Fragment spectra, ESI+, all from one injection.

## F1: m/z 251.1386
strong (>30%): 135.0419 163.0381 [C9H7O3+ caffeoyl acylium]
medium (5-30%): 117.0342 [C8H5O+] 120.0794 [C8H10N+] 145.0286 164.0432
Result: [M+H]+ of C13H18N2O3, probably Caffeoyl putrescin, NCCCCNC(=O)C=Cc1ccc(O)c(O)c1. Estimated probability 0.88. Observed at 0.8 min.
Possible structures for C13H18N2O3 [M+H]+ (probability): Caffeoyl putrescin, NCCCCNC(=O)C=Cc1ccc(O)c(O)c1 0.88 | something else 0.12

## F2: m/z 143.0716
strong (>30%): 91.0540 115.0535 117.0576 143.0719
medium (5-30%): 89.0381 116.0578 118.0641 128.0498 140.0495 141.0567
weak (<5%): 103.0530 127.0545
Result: By mass alone: 128.0498 C9H6N+, 115.0535 C9H7+, 91.0540 C7H7+, 89.0381 C7H5+. Often a marker: 91.0540 (benzyl or tropylium); isomers are possible. Observed at 0.9 min.

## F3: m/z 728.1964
strong (>30%): 165.0175 [C8H5O4+] 179.0474 308.0912
medium (5-30%): 104.0699 [C4H10NO2+] 162.0218 [C5H8NO3S+] 166.0207 233.0585 259.0585 309.0943 622.0296
weak (<5%): 310.0922
Result: Ion C30H38N3O16S+, likely [M+H]+ of C30H37N3O16S; structure open. Class: Carboxylic acids and derivatives. Estimated probability 0.77. Observed at 1.0 min.

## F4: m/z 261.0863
strong (>30%): 170.0591 [C11H8NO+]
medium (5-30%): 142.0640 [C10H8N+] 145.0753 [C9H9N2+] 171.0622 188.0697 [C11H10NO2+]
weak (<5%): 115.0534 [C9H7+]
Result: [M+H]+ of C13H12N2O4; best candidate, uncertain: O=C(O)C1Cc2c([nH]c3ccccc23)C(C(=O)O)N1. Estimated probability 0.59. Observed at 1.5 min.
Possible structures for C13H12N2O4 [M+H]+ (probability): O=C(O)C1Cc2c([nH]c3ccccc23)C(C(=O)O)N1 0.59 | something else 0.41

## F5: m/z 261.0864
strong (>30%): 170.0592 [C11H8NO+]
medium (5-30%): 142.0642 [C10H8N+] 145.0749 [C9H9N2+] 171.0624 188.0699 [C11H10NO2+]
weak (<5%): 115.0535 [C9H7+]
Result: [M+H]+ of C13H12N2O4; best candidate, uncertain: O=C(O)C1Cc2c([nH]c3ccccc23)C(C(=O)O)N1. Estimated probability 0.59. Observed at 1.5 min.
Possible structures for C13H12N2O4 [M+H]+ (probability): O=C(O)C1Cc2c([nH]c3ccccc23)C(C(=O)O)N1 0.59 | something else 0.41

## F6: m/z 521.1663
strong (>30%): 188.0704 [C11H10NO2+]
medium (5-30%): 144.0806 [C10H10N+] 145.0736 170.0598 [C11H8NO+] 189.0760 217.0971 [C12H13N2O2+] 261.0852 [C13H13N2O4+]
Result: Best ion formula, uncertain: C26H25N4O8+. Estimated probability 0.80. Observed at 1.5 min.
Possible structures for C13H12N2O4 [2M+H]+ (probability): O=C(O)C1Cc2c([nH]c3ccccc23)C(C(=O)O)N1 0.30 | something else 0.70

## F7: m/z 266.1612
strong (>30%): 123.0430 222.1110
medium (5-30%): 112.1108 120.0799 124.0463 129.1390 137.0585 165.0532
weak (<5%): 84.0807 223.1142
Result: Candidate ion formulas, none certain: C12H20N5O2+ 0.58. Top candidate: [M+H]+ of C12H19N5O2. Assuming C12H20N5O2+: assigned ions: 137.0585 C8H9O2+, 129.1390 C7H17N2+, 123.0430 C7H7O2+, 120.0799 C8H10N+, 112.1108 C7H14N+, 84.0807 C5H10N+. Observed at 1.7 min.

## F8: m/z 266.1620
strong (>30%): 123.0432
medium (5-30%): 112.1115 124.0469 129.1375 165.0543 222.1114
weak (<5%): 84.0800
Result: By mass alone: 129.1375 C7H17N2+, 112.1115 C7H14N+. Candidate ion formulas, none certain: C12H20N5O2+ 0.12. Observed at 1.7 min.

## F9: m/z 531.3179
strong (>30%): 222.1117 [C12H16NO3+ (piece *CCCNC(=O)CCc1ccc(O)c(O)c1)] 293.1851 [C16H25N2O3+ (piece *CCCCNCCCNC(=O)CCc1ccc(O)c(O)c1)] 531.3182 [C28H43N4O6+ precursor]
medium (5-30%): 223.1158 294.1888
Result: [M+H]+ of C28H42N4O6, probably Kukoamine A, O=C(CCc1ccc(O)c(O)c1)NCCCNCCCCNCCCNC(=O)CCc1ccc(O)c(O)c1. Estimated probability 0.79. Observed at 1.7 min.
Possible structures for C28H42N4O6 [M+H]+ (probability): Kukoamine A, O=C(CCc1ccc(O)c(O)c1)NCCCNCCCCNCCCNC(=O)CCc1ccc(O)c(O)c1 0.79 | Kukoamine B, NCCCN(CCCCNCCCNC(=O)CCc1ccc(O)c(O)c1)C(=O)CCc1ccc(O)c(O)c1 0.14 | something else 0.07

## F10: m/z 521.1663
strong (>30%): 188.0699 [C11H10NO2+]
medium (5-30%): 145.0753 [C9H9N2+] 170.0592 [C11H8NO+] 189.0729 217.0965 [C12H13N2O2+] 261.0863 [C13H13N2O4+]
Result: Best ion formula, uncertain: C26H25N4O8+. Estimated probability 0.80. Observed at 1.7 min.
Possible structures for C13H12N2O4 [2M+H]+ (probability): O=C(O)C1Cc2c([nH]c3ccccc23)C(C(=O)O)N1 0.30 | something else 0.70

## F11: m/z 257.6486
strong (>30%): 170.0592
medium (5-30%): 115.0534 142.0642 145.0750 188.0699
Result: No confident match or formula. Observed at 1.8 min.

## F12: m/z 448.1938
strong (>30%): 259.1182 302.1242 [C14H16N5O3+] 448.1934 [C19H26N7O6+ precursor]
medium (5-30%): 260.1211 284.1137 301.1402 303.1268 406.1720 [C18H24N5O6+] 407.1745
weak (<5%): 230.0910 [C12H12N3O2+]
Result: [M+H]+ of C19H25N7O6; best candidate, uncertain: NC1=NC2NCC(CNc3ccc(C(=O)NC(CCC(=O)O)C(=O)O)cc3)NC2C(=O)N1. Estimated probability 0.59. Observed at 1.9 min.
Possible structures for C19H25N7O6 [M+H]+ (probability): NC1=NC2NCC(CNc3ccc(C(=O)NC(CCC(=O)O)C(=O)O)cc3)NC2C(=O)N1 0.59 | something else 0.41

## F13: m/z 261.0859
strong (>30%): 117.0324 [C8H5O+] 145.0273 [C9H5O2+] 170.0597 [C11H8NO+] 177.0541 [C10H9O3+]
medium (5-30%): 134.0355 142.0649 [C10H8N+] 149.0598 [C9H9O2+] 188.0694 [C11H10NO2+]
weak (<5%): 171.0617
Result: Ion C13H13N2O4+, likely [M+H]+ of C13H12N2O4; structure open. Class: Cinnamic acids and derivatives. Estimated probability 0.87. Observed at 2.0 min.
Possible structures for C13H12N2O4 [M+H]+ (probability): COc1cc(C=CC(=O)Nc2cnoc2)ccc1O (in silico) 0.09 | COc1cc(C=CC(=O)Nc2ccon2)ccc1O (in silico) 0.08 | something else 0.83

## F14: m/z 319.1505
strong (>30%): 259.1176 [C13H15N4O2+] 277.1288 [C13H17N4O3+] 302.1257 [C14H16N5O3+]
medium (5-30%): 150.0529 231.0760 [C12H11N2O3+] 233.1382 [C12H17N4O+] 260.1202 278.1331 284.1125 [C14H14N5O2+] 303.1277 319.1508 [C14H19N6O3+ precursor]
weak (<5%): 187.0860 [C11H11N2O+]
Result: Best ion formula, uncertain: C14H19N6O3+. Estimated probability 0.77. Observed at 2.0 min.

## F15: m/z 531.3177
strong (>30%): 177.0535 [C10H9O3+] 222.1108 [C12H16NO3+ (piece *CCCNC(=O)CCc1ccc(O)c(O)c1)] 265.1539 [C14H21N2O3+ (piece *CCNCCCNC(=O)CCc1ccc(O)c(O)c1)] 293.1848 [C16H25N2O3+ (piece *CCCCNCCCNC(=O)CCc1ccc(O)c(O)c1)]
medium (5-30%): 178.0569 223.1142 248.1263 [C14H18NO3+] 266.1568 294.1900 531.3170 [C28H43N4O6+ precursor]
Result: [M+H]+ of C28H42N4O6, probably Kukoamine A, O=C(CCc1ccc(O)c(O)c1)NCCCNCCCCNCCCNC(=O)CCc1ccc(O)c(O)c1. Class: Phenols. Estimated probability 0.71. Observed at 2.0 min.
Possible structures for C28H42N4O6 [M+H]+ (probability): Kukoamine A, O=C(CCc1ccc(O)c(O)c1)NCCCNCCCCNCCCNC(=O)CCc1ccc(O)c(O)c1 0.71 | Kukoamine B, NCCCN(CCCCNCCCNC(=O)CCc1ccc(O)c(O)c1)C(=O)CCc1ccc(O)c(O)c1 0.17 | something else 0.12

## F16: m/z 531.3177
strong (>30%): 222.1132 293.1855 [C16H25N2O3+ (piece *CCCCNCCCNC(=O)CCc1ccc(O)c(O)c1)] 531.3188 [C28H43N4O6+ precursor]
medium (5-30%): 165.0543 [C9H9O3+ (piece *C(=O)CCc1ccc(O)c(O)c1)] 223.1126 265.1553 294.1864 295.1872
weak (<5%): 123.0415 163.0370
Result: [M+H]+ of C28H42N4O6, probably Kukoamine A, O=C(CCc1ccc(O)c(O)c1)NCCCNCCCCNCCCNC(=O)CCc1ccc(O)c(O)c1. Estimated probability 0.82. Observed at 2.0 min.
Possible structures for C28H42N4O6 [M+H]+ (probability): Kukoamine A, O=C(CCc1ccc(O)c(O)c1)NCCCNCCCCNCCCNC(=O)CCc1ccc(O)c(O)c1 0.82 | Kukoamine B, NCCCN(CCCCNCCCNC(=O)CCc1ccc(O)c(O)c1)C(=O)CCc1ccc(O)c(O)c1 0.14 | something else 0.04

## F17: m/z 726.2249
strong (>30%): 163.0382 [C9H7O3+]
medium (5-30%): 164.0416 355.1023 [C16H19O9+] 377.0844 [C18H17O9+]
weak (<5%): 356.1053
Result: Tentatively Chlorogenic Acid, O=C(C=Cc1ccc(O)c(O)c1)OC1CC(O)(C(=O)O)CC(O)C1O or a related isomer (C16H18O9, [2M+NH4]+). This ion alone may not settle the call. Estimated probability 0.58. Observed at 2.1 min.

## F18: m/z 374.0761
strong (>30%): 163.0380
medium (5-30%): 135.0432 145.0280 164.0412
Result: Candidate ion formulas, none certain: C20H12N3O5+ 0.12. Observed at 2.2 min.

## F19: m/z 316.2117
strong (>30%): 102.0906 [C5H12NO+]
medium (5-30%): 81.0705 [C6H9+] 84.0798 [C5H10N+] 115.0381 [C5H7O3+] 123.1166 [C9H15+] 128.1060 [C7H14NO+] 159.1124 316.2108 [C16H30NO5+ precursor]
Result: Ion C16H30NO5+, likely [M+H]+ of C16H29NO5; structure open. Class: Fatty Acyls. Estimated probability 0.90. Observed at 2.3 min.
Possible structures for C16H29NO5 [M+H]+ (probability): COC(=O)CCC(=O)OCCN1C(C)(C)CC(O)CC1(C)C 0.11 | CC1(C)CC(OC(=O)CCCC(=O)O)CC(C)(C)N1CCO (in silico) 0.03 | COC(=O)CCC(=O)OC1CC(C)(C)N(CCO)C(C)(C)C1 (in silico) 0.03 | something else 0.83

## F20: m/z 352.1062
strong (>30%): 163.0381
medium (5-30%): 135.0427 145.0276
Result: No annotation. Observed at 2.4 min.

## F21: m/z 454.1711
strong (>30%): 139.0383 [C7H7O3+] 149.0580 [C9H9O2+] 275.0918 [C15H15O5+]
medium (5-30%): 107.0497 [C7H7O+] 127.0386 [C6H7O3+] 129.1016 140.0427 145.0468 163.0395 [C9H7O3+] 169.0509 191.0713 271.0605 276.0963
weak (<5%): 115.0370 [C5H7O3+] 151.0383 [C8H7O3+] 233.0833
Result: [M+NH4]+ of C21H24O10; probably OCC1OC(Oc2cc(O)c3c(c2)OC(c2ccc(O)cc2)C(O)C3)C(O)C(O)C1O or a near isomer. Estimated probability 0.88. Observed at 2.5 min.
Possible structures for C21H24O10 [M+NH4]+ (probability): OCC1OC(Oc2cc(O)c3c(c2)OC(c2ccc(O)cc2)C(O)C3)C(O)C(O)C1O 0.24 | O=C(Cc1ccc(O)cc1)Cc1c(O)cc(O)cc1OC1OC(CO)C(O)C(O)C1O 0.04 | something else 0.72

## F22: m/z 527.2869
strong (>30%): 220.0961 [C12H14NO3+] 291.1704
medium (5-30%): 129.1385 [C7H17N2+] 163.0380 [C9H7O3+] 221.0994 292.1743 527.2874 [C28H39N4O6+ precursor]
weak (<5%): 222.1121 [C12H16NO3+]
Result: [M+H]+ of C28H38N4O6; best candidate, uncertain: O=C(C=Cc1ccc(O)c(O)c1)NCCCNCCCCNCCCNC(=O)C=Cc1ccc(O)c(O)c1. Estimated probability 0.64. Observed at 2.5 min.
Possible structures for C28H38N4O6 [M+H]+ (probability): O=C(C=Cc1ccc(O)c(O)c1)NCCCNCCCCNCCCNC(=O)C=Cc1ccc(O)c(O)c1 0.64 | NCCCNCCCCN(CCCNC(=O)C=Cc1ccc(O)c(O)c1)C(=O)C=Cc1ccc(O)c(O)c1 0.04 | NCCCN(CCCCN(CCCN)C(=O)C=Cc1ccc(O)c(O)c1)C(=O)C=Cc1ccc(O)c(O)c1 0.04 | something else 0.28

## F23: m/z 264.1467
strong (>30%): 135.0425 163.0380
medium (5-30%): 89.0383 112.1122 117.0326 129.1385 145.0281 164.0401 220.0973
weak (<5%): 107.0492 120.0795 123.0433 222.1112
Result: By mass alone: 129.1385 C7H17N2+, 112.1122 C7H14N+, 89.0383 C7H5+. Observed at 2.6 min.

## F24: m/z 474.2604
strong (>30%): 222.1120 [C12H16NO3+ (piece *CCCNC(=O)CCc1ccc(O)c(O)c1)] 474.2596 [C25H36N3O6+ precursor]
medium (5-30%): 123.0431 [C7H7O2+ (piece *Cc1ccc(O)c(O)c1)] 165.0543 [C9H9O3+ (piece *C(=O)CCc1ccc(O)c(O)c1)] 223.1151 236.1273 [C13H18NO3+ (piece *CCCCNC(=O)CCc1ccc(O)c(O)c1)]
weak (<5%): 293.1860
Result: [M+H]+ of C25H35N3O6, probably Di-dihydrocaffeoyl spermidine, O=C(CCc1ccc(O)c(O)c1)NCCCCNCCCNC(=O)CCc1ccc(O)c(O)c1. Class: Phenols. Estimated probability 0.80. Observed at 2.7 min.
Possible structures for C25H35N3O6 [M+H]+ (probability): Di-dihydrocaffeoyl spermidine, O=C(CCc1ccc(O)c(O)c1)NCCCCNCCCNC(=O)CCc1ccc(O)c(O)c1 0.80 | NCCCCN(CCCNC(=O)CCc1ccc(O)c(O)c1)C(=O)CCc1ccc(O)c(O)c1 0.06 | NCCCNCCCCN(C(=O)CCc1ccc(O)c(O)c1)C(=O)CCc1ccc(O)c(O)c1 0.03 | NCCCN(CCCCNC(=O)CCc1ccc(O)c(O)c1)C(=O)CCc1ccc(O)c(O)c1 0.03 | something else 0.08

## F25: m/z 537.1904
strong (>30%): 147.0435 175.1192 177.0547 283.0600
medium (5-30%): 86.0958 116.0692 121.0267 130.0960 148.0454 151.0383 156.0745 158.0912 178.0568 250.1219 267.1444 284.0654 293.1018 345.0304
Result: By mass alone: 116.0692 C5H10NO2+, 86.0958 C5H12N+. Observed at 2.8 min.

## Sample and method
Organism or sample type: Solanum tuberosum
Acquired on: maXis
Study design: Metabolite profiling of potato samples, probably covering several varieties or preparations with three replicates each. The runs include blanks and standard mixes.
Preparation in this study: C18 reversed-phase UHPLC on a Bruker maXis Impact, positive polarity, LC-MS and LC-MS/MS.
Method: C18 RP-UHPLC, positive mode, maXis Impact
Data set: Food potato 2018
